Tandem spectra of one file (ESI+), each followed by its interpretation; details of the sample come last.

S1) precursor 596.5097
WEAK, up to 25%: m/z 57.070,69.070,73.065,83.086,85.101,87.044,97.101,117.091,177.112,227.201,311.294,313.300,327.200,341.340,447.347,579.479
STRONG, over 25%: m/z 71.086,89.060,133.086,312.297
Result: [M+NH4]+ of C32H66O8; a weak lead is CCCCCCCCCCCCCCCCCCOCCOCCOCCOCCOCCOCCOCCO or something close to it. Class: Organooxygen compounds. Retention 9.0 min.
Chance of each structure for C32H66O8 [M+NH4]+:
- CCCCCCCCCCCCCCCCCCOCCOCCOCCOCCOCCOCCOCCO (0.53)
- something else (0.47)
Peaks:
- m/z 57.070 C4H9+
- m/z 69.070 C5H9+
- m/z 71.086 C5H11+
- m/z 73.065 C4H9O+
- m/z 83.086 C6H11+
- m/z 85.101 C6H13+
- m/z 87.044 C4H7O2+
- m/z 97.101 C7H13+
- m/z 117.091 C6H13O2+
- m/z 227.201 C14H27O2+
- m/z 311.294 C20H39O2+
- m/z 327.200 C14H31O8+

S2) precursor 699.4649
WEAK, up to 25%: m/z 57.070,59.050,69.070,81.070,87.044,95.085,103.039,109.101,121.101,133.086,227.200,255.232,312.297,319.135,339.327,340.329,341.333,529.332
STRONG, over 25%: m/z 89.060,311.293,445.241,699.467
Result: Fragments with one fitting formula: 121.101 C9H13+, 109.101 C8H13+, 103.039 C4H7O3+, 95.085 C7H11+, 89.060 C4H9O2+, 87.044 C4H7O2+, 81.070 C6H9+, 69.070 C5H9+, 59.050 C3H7O+, 57.070 C4H9+. Retention 9.0 min.

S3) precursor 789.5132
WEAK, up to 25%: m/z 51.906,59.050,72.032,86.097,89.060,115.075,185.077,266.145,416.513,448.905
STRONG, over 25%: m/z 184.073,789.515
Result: Fragments with one fitting formula: 115.075 C6H11O2+, 89.060 C4H9O2+, 86.097 C5H12N+, 59.050 C3H7O+. Retention 9.0 min.

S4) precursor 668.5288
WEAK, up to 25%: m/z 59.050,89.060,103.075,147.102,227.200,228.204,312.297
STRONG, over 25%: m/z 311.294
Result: Likely CCCCCCCCCCCCCCCCCC(=O)OCCOCCOCCOCCOCCOCCOCCOCCOC or a close isomer (C35H70O10, [M+NH4]+). Retention 8.9 min.
Chance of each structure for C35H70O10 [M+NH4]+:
- CCCCCCCCCCCCCCCCCC(=O)OCCOCCOCCOCCOCCOCCOCCOCCOC (0.70)
- something else (0.30)
Peaks:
- m/z 59.050 C3H7O+
- m/z 103.075 C5H11O2+
- m/z 227.200 C14H27O2+
- m/z 311.294 C20H39O2+

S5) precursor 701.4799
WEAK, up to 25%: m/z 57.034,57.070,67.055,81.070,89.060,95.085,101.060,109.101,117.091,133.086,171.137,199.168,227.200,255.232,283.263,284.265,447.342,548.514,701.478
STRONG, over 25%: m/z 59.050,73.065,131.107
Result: Ion C36H70NaO11+, likely [M+Na]+ of C36H70O11; structure open. Another ion of the same compound would help confirm this. Retention 8.9 min.
Peaks:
- m/z 57.070 C4H9+
- m/z 59.050 C3H7O+
- m/z 67.055 C5H7+
- m/z 73.065 C4H9O+
- m/z 81.070 C6H9+
- m/z 89.060 C4H9O2+
- m/z 95.085 C7H11+
- m/z 101.060 C5H9O2+
- m/z 117.091 C6H13O2+
- m/z 131.107 C7H15O2+
- m/z 171.137 C10H19O2+
- m/z 199.168 C12H23O2+
- m/z 227.200 C14H27O2+
- m/z 283.263 C18H35O2+
- m/z 701.478 C36H70NaO11+ (precursor)

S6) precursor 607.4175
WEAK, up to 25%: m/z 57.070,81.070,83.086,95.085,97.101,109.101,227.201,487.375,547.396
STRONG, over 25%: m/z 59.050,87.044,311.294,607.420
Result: Ion C33H60NaO8+, likely [M+Na]+ of C33H60O8; structure open. Retention 8.9 min.
Peaks:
- m/z 59.050 C3H7O+
- m/z 81.070 C6H9+
- m/z 83.086 C6H11+
- m/z 87.044 C4H7O2+
- m/z 95.085 C7H11+
- m/z 109.101 C8H13+
- m/z 227.201 C14H27O2+
- m/z 311.294 C20H39O2+
- m/z 487.375 C29H52NaO4+ (loss of C4H8O4)
- m/z 547.396 C31H56NaO6+ (loss of C2H4O2)
- m/z 607.420 C33H60NaO8+ (precursor)

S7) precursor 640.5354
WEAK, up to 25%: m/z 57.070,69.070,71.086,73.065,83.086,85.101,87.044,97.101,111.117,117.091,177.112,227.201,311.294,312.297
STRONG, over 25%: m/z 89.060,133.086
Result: [M+NH4]+ of C34H70O9; a weak lead is CCCCCCCCCCCCCCCCCCOCCOCCOCCOCCOCCOCCOCCOCCO or something close to it. Class: Organooxygen compounds. Retention 8.9 min.
Chance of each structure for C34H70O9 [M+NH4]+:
- CCCCCCCCCCCCCCCCCCOCCOCCOCCOCCOCCOCCOCCOCCO (0.61)
- something else (0.39)
Peaks:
- m/z 57.070 C4H9+
- m/z 69.070 C5H9+
- m/z 71.086 C5H11+
- m/z 73.065 C4H9O+
- m/z 83.086 C6H11+
- m/z 85.101 C6H13+
- m/z 87.044 C4H7O2+
- m/z 97.101 C7H13+
- m/z 111.117 C8H15+
- m/z 117.091 C6H13O2+
- m/z 311.294 C20H39O2+

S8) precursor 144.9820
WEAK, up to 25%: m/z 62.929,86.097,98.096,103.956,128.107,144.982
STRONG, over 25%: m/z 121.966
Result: Reads as inorganic or metal-containing ion. Retention 8.9 min.

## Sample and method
Organism: Homo sapiens
Acquired on: Q Exactive
Study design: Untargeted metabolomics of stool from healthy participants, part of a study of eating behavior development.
Clinical group: healthy
Material: stool
Extract: ethanol-water (9:1)
Method: C18 RP-UHPLC, Q Exactive, positive mode
Dataset: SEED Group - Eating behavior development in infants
